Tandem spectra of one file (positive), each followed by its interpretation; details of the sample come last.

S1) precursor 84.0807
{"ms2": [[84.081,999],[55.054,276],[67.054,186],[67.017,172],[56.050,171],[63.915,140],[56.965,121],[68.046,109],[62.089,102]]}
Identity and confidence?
Composition C5H10N+; not identified further. This scan alone may not settle the call. Retention 221 s.

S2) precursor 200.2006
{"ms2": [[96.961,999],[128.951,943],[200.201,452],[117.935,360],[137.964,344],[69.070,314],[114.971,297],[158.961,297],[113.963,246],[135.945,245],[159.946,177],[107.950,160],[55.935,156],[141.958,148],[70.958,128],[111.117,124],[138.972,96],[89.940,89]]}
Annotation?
Tentative composition C12H26NO+. This scan alone may not settle the call. Much of the strong signal is not assigned to this ion. Retention 223 s.

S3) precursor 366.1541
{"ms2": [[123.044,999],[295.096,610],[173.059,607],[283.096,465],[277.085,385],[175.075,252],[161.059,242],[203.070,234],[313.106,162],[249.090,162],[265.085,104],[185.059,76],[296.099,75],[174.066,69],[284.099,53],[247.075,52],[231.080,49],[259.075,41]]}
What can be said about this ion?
Tentatively 3,3'-bisdemethyltanegool, OCC1C(c2ccc(O)c(O)c2)OCC1C(O)c1ccc(O)c(O)c1 or a related isomer (C18H20O7, [M+NH4]+). Confidence 0.50. Retention 224 s.
Annotated peaks: 123.044 = C7H7O2+; 161.059 = C10H9O2+; 173.059 = C11H9O2+; 175.075 = C11H11O2+; 185.059 = C12H9O2+; 203.070 = C12H11O3+; 231.080 = C17H11O+; 247.075 = C17H11O2+; 249.090 = C17H13O2+; 265.085 = C17H13O3+; 277.085 = C18H13O3+; 283.096 = C17H15O4+; 295.096 = C18H15O4+; 313.106 = C18H17O5+
Possible structures for C18H20O7 [M+NH4]+ (probability): 3,3'-bisdemethyltanegool, OCC1C(c2ccc(O)c(O)c2)OCC1C(O)c1ccc(O)c(O)c1 (29%); other (71%)

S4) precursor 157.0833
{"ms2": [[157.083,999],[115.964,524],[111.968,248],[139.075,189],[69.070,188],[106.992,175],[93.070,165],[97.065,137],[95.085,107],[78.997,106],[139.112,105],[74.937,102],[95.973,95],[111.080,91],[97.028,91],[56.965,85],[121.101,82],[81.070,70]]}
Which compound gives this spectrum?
Composition C6H14NaO3+; not identified further. Another ion of the same compound would help confirm this. Much of the strong signal is not assigned to this ion. Retention 227 s.

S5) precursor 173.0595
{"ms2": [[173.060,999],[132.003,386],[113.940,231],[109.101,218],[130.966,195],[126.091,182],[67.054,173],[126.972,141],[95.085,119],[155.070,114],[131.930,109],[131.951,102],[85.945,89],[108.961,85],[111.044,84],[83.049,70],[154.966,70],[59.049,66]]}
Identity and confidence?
Tentative composition C11H9O2+. The call may need more than this one scan. Much of the strong signal is not assigned to this ion. Retention 228 s.

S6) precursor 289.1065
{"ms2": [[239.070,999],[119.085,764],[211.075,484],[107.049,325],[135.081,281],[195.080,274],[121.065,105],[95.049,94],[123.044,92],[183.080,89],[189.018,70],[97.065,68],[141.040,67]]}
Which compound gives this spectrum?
Likely formula C16H16O5 ([M+H]+, ion C16H17O5+). Confidence 0.85. Retention 228 s.
Annotated peaks: 95.049 = C6H7O+; 97.065 = C6H9O+; 107.049 = C7H7O+; 119.085 = C9H11+; 121.065 = C8H9O+; 123.044 = C7H7O2+; 135.081 = C9H11O+; 183.080 = C13H11O+; 195.080 = C14H11O+; 211.075 = C14H11O2+; 239.070 = C15H11O3+

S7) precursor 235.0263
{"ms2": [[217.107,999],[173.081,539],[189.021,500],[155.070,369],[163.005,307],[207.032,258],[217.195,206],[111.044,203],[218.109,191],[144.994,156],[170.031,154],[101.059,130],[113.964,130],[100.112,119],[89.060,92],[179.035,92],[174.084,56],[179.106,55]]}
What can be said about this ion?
Precursor loses CO to 207.032, CH2O2 to 189.021, SO3 to 155.070. Fragments with one fitting formula: 89.060 C4H9O2+. Retention 233 s.

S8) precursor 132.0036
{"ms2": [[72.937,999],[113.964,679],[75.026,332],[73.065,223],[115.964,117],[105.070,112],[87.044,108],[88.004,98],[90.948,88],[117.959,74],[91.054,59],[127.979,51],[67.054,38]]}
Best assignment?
Unassigned. Retention 234 s.

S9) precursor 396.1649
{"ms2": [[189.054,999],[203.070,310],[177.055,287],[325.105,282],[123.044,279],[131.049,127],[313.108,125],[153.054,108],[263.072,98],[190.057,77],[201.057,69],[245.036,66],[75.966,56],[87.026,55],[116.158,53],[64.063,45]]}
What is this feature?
Tentative formulas, best first: C19H26NO8+ (score 0.54, explains 77%). If right, neutral C19H22O8, [M+NH4]+. If C19H26NO8+: main product ions: 325.105 C19H17O5+, 313.108 C18H17O5+, 263.072 C17H11O3+, 203.070 C12H11O3+, 189.054 C11H9O3+, 177.055 C10H9O3+, 153.054 C8H9O3+, 131.049 C9H7O+, 123.044 C7H7O2+. Retention 234 s.

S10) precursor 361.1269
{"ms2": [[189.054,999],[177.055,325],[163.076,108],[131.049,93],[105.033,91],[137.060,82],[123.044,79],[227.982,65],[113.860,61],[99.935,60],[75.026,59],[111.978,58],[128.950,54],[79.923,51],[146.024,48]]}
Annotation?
Likely formula C19H20O7 ([M+H]+, ion C19H21O7+). Confidence 0.78. Retention 235 s.
Annotated peaks: 105.033 = C7H5O+; 123.044 = C7H7O2+; 131.049 = C9H7O+; 137.060 = C8H9O2+; 163.076 = C10H11O2+; 177.055 = C10H9O3+; 189.054 = C11H9O3+

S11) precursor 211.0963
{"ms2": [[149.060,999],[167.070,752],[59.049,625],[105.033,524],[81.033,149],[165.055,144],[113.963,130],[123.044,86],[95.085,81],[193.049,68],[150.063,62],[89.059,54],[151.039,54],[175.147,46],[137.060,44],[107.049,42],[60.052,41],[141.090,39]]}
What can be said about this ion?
Likely formula C11H14O4 ([M+H]+, ion C11H15O4+). Confidence 0.79. Retention 236 s.
Annotated peaks: 59.049 = C3H7O+; 81.033 = C5H5O+; 89.059 = C4H9O2+; 95.085 = C7H11+; 105.033 = C7H5O+; 107.049 = C7H7O+; 123.044 = C7H7O2+; 137.060 = C8H9O2+; 149.060 = C9H9O2+; 151.039 = C8H7O3+; 165.055 = C9H9O3+; 167.070 = C9H11O3+

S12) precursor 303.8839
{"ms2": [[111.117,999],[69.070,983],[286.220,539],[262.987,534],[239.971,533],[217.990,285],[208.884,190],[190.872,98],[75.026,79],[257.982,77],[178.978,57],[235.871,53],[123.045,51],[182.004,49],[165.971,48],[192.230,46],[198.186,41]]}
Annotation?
Fragments with one fitting formula: 69.070 C5H9+. Retention 236 s.

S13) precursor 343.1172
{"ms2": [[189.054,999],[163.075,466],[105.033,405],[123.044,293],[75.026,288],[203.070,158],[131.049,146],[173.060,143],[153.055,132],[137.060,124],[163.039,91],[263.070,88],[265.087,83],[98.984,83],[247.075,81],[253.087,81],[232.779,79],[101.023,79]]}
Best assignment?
Tentative composition C19H19O6+. Confidence 0.65. Retention 238 s.
Annotated peaks: 101.023 = C4H5O3+; 105.033 = C7H5O+; 123.044 = C7H7O2+; 131.049 = C9H7O+; 137.060 = C8H9O2+; 153.055 = C8H9O3+; 163.039 = C9H7O3+; 163.075 = C10H11O2+; 173.060 = C11H9O2+; 189.054 = C11H9O3+; 203.070 = C12H11O3+; 247.075 = C17H11O2+; 253.087 = C16H13O3+; 263.070 = C17H11O3+; 265.087 = C17H13O3+

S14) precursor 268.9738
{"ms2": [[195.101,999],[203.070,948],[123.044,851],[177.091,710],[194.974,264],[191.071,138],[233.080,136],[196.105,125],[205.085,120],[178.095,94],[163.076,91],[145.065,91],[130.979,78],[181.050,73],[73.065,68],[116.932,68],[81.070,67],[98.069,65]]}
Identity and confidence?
Precursor loses C2H2O3 to 194.974. Retention 238 s.

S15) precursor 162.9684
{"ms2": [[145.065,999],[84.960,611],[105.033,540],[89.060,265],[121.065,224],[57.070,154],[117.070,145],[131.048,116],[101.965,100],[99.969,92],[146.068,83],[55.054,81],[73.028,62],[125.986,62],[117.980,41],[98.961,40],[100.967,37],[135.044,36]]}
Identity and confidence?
Unassigned. Retention 240 s.

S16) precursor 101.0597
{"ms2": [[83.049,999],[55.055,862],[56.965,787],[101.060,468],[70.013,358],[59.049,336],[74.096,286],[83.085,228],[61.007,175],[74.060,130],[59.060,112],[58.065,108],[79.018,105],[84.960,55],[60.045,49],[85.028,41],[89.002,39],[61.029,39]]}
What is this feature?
Likely formula C5H8O2 ([M+H]+, ion C5H9O2+). Retention 241 s.

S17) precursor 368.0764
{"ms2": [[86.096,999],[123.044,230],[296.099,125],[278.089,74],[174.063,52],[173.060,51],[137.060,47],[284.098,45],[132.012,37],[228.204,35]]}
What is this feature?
Fragments with one fitting formula: 86.096 C5H12N+. Tentative formulas, best first: C11H20N3O7P2+ (score 0.12, explains 95%). Retention 251 s.

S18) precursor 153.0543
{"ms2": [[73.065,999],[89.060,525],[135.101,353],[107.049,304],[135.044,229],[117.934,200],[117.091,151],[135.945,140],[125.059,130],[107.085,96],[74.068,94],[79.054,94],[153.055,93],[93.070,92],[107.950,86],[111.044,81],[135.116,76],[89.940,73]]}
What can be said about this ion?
Likely formula C8H8O3 ([M+H]+, ion C8H9O3+). Retention 253 s.

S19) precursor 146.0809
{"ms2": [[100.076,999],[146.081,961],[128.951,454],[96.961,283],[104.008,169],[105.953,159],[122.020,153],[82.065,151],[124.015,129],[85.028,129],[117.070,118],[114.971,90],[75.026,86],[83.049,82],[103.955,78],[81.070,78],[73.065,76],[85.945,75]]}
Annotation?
Likely formula C6H11NO3 ([M+H]+, ion C6H12NO3+). Retention 253 s.

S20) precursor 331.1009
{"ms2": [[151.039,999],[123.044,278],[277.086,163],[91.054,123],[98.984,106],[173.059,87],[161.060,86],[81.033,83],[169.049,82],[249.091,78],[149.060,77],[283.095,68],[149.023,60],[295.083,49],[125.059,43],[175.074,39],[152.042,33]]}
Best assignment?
Tentative composition C14H19O9+. Confidence 0.68. Retention 253 s.
Annotated peaks: 81.033 = C5H5O+; 91.054 = C7H7+; 123.044 = C7H7O2+; 125.059 = C7H9O2+; 149.023 = C8H5O3+; 149.060 = C9H9O2+; 151.039 = C8H7O3+; 161.060 = C10H9O2+; 169.049 = C8H9O4+; 173.059 = C11H9O2+; 295.083 = C14H15O7+

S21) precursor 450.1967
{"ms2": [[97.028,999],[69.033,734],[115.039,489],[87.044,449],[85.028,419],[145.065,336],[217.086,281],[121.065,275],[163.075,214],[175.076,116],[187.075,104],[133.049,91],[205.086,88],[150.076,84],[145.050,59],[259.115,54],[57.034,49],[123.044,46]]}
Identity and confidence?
[M+NH4]+ of C19H28O11; probably osmanthuside H, OCC1(O)COC(OCC2OC(OCCc3ccc(O)cc3)C(O)C(O)C2O)C1O or a near isomer. Likely class: Phenols. Confidence 0.89. Retention 255 s.
Annotated peaks: 57.034 = C3H5O+; 69.033 = C4H5O+; 85.028 = C4H5O2+; 87.044 = C4H7O2+; 97.028 = C5H5O2+; 115.039 = C5H7O3+; 121.065 = C8H9O+; 123.044 = C7H7O2+; 133.049 = C5H9O4+; 145.050 = C6H9O4+; 145.065 = C10H9O+; 150.076 = C5H12NO4+; 163.075 = C10H11O2+; 175.076 = C11H11O2+; 187.075 = C12H11O2+; 205.086 = C12H13O3+; 217.086 = C13H13O3+

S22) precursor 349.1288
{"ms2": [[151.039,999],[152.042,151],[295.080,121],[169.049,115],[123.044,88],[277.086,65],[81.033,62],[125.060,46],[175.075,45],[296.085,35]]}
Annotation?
Tentative composition C18H21O7+. Confidence 0.59. Retention 256 s.
Annotated peaks: 81.033 = C5H5O+; 123.044 = C7H7O2+; 125.060 = C7H9O2+; 151.039 = C8H7O3+; 169.049 = C8H9O4+; 175.075 = C11H11O2+; 277.086 = C18H13O3+; 295.080 = C14H15O7+

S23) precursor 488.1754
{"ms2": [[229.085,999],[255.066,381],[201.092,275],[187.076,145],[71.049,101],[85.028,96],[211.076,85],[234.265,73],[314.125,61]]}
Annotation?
Tentative composition C21H30NO12+. Confidence 0.59. Retention 256 s.
Annotated peaks: 71.049 = C4H7O+; 85.028 = C4H5O2+; 187.076 = C12H11O2+; 201.092 = C13H13O2+; 211.076 = C14H11O2+; 229.085 = C14H13O3+; 255.066 = C15H11O4+; 314.125 = C14H20NO7+

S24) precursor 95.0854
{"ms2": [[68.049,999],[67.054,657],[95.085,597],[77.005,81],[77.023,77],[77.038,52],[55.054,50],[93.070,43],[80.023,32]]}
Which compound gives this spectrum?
Composition C7H11+; not identified further. Retention 260 s.

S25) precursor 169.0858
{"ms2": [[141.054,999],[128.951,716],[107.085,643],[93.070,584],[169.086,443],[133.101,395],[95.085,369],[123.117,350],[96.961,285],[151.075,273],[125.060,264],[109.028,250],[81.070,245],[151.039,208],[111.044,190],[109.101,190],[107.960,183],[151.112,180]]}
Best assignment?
Likely formula C9H12O3 ([M+H]+, ion C9H13O3+). Confidence 0.76. Retention 261 s.
Annotated peaks: 81.070 = C6H9+; 93.070 = C7H9+; 95.085 = C7H11+; 107.085 = C8H11+; 109.028 = C6H5O2+; 111.044 = C6H7O2+; 125.060 = C7H9O2+; 141.054 = C7H9O3+; 151.075 = C9H11O2+; 169.086 = precursor

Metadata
The study covers: Bacteria, Fungi
Instrument: Q Exactive Plus
Material: wood shavings extract
Extract: 50% methanol soak
Method: reverse phase LC-MS/MS, Q Exactive Plus
Project: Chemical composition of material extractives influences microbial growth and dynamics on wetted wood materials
